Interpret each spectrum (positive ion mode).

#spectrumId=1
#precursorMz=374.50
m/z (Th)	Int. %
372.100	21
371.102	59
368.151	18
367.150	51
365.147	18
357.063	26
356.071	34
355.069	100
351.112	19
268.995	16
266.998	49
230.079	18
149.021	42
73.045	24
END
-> Likely siloxane background ion. A better scan would help confirm this. Estimated probability 0.93. Elutes at 327 s.

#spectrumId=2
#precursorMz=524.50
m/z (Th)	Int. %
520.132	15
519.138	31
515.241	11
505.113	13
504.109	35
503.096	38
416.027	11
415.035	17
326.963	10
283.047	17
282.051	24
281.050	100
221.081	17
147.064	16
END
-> Likely siloxane background ion. A better scan would help confirm this. Estimated probability 0.93. Elutes at 323 s.

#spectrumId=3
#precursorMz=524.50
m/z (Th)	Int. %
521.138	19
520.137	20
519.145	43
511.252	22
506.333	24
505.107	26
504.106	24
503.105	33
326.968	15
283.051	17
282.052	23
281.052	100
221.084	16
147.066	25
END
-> Likely siloxane background ion. Estimated probability 0.95. Elutes at 326 s.

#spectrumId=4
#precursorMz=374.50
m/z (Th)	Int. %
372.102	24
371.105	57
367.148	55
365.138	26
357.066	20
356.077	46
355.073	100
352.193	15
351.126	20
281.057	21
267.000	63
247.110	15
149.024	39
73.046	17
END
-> Likely siloxane background ion. Estimated probability 0.95. Elutes at 328 s.

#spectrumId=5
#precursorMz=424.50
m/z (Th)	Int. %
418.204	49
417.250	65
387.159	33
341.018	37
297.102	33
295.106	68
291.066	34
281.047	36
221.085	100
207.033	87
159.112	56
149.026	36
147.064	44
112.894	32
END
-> Likely siloxane background ion. A better scan would help confirm this. Estimated probability 0.93. Elutes at 322 s.

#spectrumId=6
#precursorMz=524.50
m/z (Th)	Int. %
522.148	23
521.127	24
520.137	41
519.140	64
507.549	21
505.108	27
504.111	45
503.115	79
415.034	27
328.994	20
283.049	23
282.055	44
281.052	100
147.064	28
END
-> Likely siloxane background ion. A better scan would help confirm this. Estimated probability 0.93. Elutes at 321 s.

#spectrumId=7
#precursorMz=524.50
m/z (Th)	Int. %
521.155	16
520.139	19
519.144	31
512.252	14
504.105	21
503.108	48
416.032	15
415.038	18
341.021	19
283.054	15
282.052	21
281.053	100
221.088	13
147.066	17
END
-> Likely siloxane background ion. Estimated probability 0.95. Elutes at 323 s.

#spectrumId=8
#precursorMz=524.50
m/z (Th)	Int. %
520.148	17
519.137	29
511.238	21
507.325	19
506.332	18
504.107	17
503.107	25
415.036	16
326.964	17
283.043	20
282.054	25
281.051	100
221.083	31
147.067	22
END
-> Likely siloxane background ion. A better scan would help confirm this. Estimated probability 0.93. Elutes at 327 s.

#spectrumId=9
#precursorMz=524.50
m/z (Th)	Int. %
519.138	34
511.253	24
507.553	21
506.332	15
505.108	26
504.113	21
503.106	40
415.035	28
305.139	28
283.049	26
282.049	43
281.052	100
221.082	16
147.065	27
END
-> Likely siloxane background ion. A better scan would help confirm this. Estimated probability 0.93. Elutes at 327 s.

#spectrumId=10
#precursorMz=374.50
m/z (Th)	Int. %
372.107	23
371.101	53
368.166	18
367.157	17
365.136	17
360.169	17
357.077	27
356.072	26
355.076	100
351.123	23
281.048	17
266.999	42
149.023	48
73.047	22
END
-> Likely siloxane background ion. A better scan would help confirm this. Estimated probability 0.93. Elutes at 325 s.

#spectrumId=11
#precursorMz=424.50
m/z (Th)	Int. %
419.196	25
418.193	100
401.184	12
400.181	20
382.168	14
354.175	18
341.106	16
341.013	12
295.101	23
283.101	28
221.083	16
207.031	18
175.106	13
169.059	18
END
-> Likely siloxane background ion. A better scan would help confirm this. Estimated probability 0.93. Elutes at 325 s.

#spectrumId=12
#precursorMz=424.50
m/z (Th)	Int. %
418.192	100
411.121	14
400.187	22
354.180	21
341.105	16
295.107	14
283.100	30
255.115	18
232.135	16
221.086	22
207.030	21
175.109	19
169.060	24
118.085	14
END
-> Likely siloxane background ion. A better scan would help confirm this. Estimated probability 0.93. Elutes at 328 s.

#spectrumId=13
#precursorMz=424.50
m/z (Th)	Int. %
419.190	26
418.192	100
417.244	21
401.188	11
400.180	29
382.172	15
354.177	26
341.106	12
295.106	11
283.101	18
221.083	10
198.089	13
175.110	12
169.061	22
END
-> Likely siloxane background ion. A better scan would help confirm this. Estimated probability 0.93. Elutes at 324 s.

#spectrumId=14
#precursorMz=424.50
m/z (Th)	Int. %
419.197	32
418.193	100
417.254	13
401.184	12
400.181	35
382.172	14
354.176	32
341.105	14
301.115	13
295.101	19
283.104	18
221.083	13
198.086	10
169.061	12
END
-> Likely siloxane background ion. A better scan would help confirm this. Estimated probability 0.93. Elutes at 325 s.

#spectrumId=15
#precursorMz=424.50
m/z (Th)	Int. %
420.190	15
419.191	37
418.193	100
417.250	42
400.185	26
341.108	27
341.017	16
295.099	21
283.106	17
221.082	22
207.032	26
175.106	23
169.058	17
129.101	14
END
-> Likely siloxane background ion. A better scan would help confirm this. Estimated probability 0.93. Elutes at 323 s.

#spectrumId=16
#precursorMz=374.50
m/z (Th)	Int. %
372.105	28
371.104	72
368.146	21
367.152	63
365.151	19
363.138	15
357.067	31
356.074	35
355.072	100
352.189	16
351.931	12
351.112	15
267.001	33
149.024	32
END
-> Likely siloxane background ion. A better scan would help confirm this. Estimated probability 0.93. Elutes at 327 s.

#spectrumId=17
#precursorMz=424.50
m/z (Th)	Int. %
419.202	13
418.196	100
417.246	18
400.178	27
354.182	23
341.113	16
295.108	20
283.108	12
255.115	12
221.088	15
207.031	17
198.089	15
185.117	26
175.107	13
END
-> Likely siloxane background ion. A better scan would help confirm this. Estimated probability 0.93. Elutes at 327 s.

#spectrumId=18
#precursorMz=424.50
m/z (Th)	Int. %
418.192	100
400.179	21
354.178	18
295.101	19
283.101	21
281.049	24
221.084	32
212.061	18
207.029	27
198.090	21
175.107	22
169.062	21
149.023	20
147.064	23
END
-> Likely siloxane background ion. A better scan would help confirm this. Estimated probability 0.93. Elutes at 329 s.

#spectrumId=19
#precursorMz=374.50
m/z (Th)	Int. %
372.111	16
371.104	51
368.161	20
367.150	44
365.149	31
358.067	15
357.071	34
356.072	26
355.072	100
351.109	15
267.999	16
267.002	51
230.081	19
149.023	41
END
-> Likely siloxane background ion. A better scan would help confirm this. Estimated probability 0.93. Elutes at 329 s.

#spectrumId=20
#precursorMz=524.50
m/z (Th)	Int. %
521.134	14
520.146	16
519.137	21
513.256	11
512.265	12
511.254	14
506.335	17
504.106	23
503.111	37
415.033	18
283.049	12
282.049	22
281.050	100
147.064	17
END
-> Likely siloxane background ion. Estimated probability 0.95. Elutes at 328 s.

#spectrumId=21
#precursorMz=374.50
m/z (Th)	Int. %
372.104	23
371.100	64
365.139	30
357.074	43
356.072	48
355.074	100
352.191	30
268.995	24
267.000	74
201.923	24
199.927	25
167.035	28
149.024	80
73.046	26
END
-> Likely siloxane background ion. A better scan would help confirm this. Estimated probability 0.93. Elutes at 325 s.

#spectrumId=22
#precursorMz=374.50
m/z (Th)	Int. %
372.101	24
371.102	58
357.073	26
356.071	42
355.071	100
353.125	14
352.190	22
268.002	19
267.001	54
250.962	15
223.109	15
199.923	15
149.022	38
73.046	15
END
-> Likely siloxane background ion. Estimated probability 0.95. Elutes at 322 s.

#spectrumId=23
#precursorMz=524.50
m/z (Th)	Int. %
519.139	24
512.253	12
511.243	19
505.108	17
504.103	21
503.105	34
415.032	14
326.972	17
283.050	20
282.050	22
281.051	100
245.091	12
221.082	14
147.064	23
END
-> Likely siloxane background ion. Estimated probability 0.95. Elutes at 324 s.

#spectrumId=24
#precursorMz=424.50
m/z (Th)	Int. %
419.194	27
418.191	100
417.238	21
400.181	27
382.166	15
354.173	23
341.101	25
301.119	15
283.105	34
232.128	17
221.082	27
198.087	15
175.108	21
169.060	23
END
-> Likely siloxane background ion. A better scan would help confirm this. Estimated probability 0.93. Elutes at 326 s.

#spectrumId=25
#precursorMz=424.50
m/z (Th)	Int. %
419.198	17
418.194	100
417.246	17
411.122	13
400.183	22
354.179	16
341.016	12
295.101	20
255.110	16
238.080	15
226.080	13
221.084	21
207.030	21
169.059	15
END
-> Likely siloxane background ion. A better scan would help confirm this. Estimated probability 0.93. Elutes at 329 s.

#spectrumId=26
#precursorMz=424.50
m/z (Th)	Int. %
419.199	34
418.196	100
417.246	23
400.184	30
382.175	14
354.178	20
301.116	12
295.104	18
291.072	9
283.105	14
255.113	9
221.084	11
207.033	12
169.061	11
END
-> Likely siloxane background ion. A better scan would help confirm this. Estimated probability 0.93. Elutes at 323 s.

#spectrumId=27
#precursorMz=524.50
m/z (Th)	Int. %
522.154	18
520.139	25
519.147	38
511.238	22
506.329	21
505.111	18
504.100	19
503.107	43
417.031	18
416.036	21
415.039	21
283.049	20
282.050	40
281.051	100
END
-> Likely siloxane background ion. A better scan would help confirm this. Estimated probability 0.93. Elutes at 329 s.

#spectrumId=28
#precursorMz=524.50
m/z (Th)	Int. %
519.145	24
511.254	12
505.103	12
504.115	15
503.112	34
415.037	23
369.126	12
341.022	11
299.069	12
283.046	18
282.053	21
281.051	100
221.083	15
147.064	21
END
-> Likely siloxane background ion. Estimated probability 0.95. Elutes at 325 s.

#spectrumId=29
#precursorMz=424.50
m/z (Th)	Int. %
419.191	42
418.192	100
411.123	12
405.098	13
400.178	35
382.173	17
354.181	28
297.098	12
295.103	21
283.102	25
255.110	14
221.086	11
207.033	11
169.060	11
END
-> Likely siloxane background ion. A better scan would help confirm this. Estimated probability 0.93. Elutes at 327 s.

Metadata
Organism or sample type: Homo sapiens
Acquired on: TripleTOF 5600+
Sample: method: SWATH positive mode; clinical group: NASH with hepatocellular carcinoma; material: serum
Data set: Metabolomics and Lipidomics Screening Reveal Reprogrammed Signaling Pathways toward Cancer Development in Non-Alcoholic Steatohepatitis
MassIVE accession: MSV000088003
